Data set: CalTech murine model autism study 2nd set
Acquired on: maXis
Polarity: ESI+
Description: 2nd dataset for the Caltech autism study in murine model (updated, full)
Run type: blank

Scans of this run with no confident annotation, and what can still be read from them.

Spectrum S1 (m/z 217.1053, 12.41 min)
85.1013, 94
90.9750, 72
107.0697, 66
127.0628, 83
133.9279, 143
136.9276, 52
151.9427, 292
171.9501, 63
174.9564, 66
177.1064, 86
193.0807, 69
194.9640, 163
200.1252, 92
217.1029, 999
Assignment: Low-mass fragments fit 107.0697 C4H11O3+, 85.1013 C6H13+. No formula scored well. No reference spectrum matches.

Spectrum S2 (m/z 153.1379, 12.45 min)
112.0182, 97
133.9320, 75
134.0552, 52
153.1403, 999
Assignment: Best ion formula, uncertain: C9H17N2+. A better scan would help confirm this.

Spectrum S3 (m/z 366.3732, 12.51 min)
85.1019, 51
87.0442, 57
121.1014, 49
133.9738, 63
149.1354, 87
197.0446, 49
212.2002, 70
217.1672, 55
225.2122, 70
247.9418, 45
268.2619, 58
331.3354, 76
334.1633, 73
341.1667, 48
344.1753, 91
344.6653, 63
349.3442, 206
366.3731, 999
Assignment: Best ion formula, uncertain: C24H48NO+.
